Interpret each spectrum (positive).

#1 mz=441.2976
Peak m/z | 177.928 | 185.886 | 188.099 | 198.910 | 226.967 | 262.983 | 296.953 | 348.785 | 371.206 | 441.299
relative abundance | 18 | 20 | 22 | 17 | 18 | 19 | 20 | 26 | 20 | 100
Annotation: Composition C26H42NaO4+; not identified further. This ion alone may not settle the call. Some main peaks are unassigned, so the spectrum may be mixed. tR 9.1 min.

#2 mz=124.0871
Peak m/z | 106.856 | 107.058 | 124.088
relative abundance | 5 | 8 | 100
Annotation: Best ion formula, uncertain: C6H10N3+. A better scan would help confirm this. tR 9.3 min.

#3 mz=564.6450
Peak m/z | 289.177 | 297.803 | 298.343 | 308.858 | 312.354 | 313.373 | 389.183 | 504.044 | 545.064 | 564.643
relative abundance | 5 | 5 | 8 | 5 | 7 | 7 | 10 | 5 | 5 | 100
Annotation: Best ion formula, uncertain: C39H82N+. A better scan would help confirm this. tR 9.3 min.

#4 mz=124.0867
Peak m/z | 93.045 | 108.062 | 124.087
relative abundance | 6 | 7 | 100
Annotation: Composition C6H10N3+; not identified further. A better scan would help confirm this. tR 9.3 min.

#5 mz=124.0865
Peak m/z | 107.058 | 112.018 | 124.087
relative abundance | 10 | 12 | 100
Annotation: Composition C6H10N3+; not identified further. A better scan would help confirm this. tR 9.3 min.

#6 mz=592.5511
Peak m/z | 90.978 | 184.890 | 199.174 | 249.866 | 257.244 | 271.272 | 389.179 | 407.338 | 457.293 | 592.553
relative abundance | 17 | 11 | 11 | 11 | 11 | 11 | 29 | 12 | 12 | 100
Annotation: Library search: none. No formula scored well. tR 9.6 min.

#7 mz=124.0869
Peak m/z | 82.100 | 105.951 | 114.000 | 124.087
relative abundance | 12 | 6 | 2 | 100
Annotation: Best ion formula, uncertain: C6H10N3+. tR 9.9 min.

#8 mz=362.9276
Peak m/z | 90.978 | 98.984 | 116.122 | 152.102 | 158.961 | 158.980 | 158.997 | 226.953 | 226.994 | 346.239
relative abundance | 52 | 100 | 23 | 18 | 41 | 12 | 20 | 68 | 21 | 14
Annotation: Reads as inorganic or metal-containing ion. A better scan would help confirm this. tR 9.9 min.

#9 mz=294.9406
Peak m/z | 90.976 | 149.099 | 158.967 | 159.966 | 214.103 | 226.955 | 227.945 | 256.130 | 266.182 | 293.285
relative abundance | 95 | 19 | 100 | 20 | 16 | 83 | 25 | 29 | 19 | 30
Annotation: Reads as inorganic or metal-containing ion. tR 9.9 min.

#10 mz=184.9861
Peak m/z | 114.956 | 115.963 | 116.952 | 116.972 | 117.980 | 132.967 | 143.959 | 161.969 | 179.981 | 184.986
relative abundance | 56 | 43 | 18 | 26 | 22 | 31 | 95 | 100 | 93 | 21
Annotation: Reads as inorganic or metal-containing ion. A better scan would help confirm this. tR 10.0 min.

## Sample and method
Organism listed for the study: Homo sapiens
Mass spectrometer: maXis
Preparation in this study: Products extracted in 50:50 ethanol/water, dried, resuspended with internal standards (fluconazole, amitriptyline); UPLC C18 column, maXis Q-TOF, positive ESI, data-dependent MS/MS, m/z 80-2000.
Sample: material: personal beauty product; method: UPLC-Q-TOF maXis positive mode
Dataset: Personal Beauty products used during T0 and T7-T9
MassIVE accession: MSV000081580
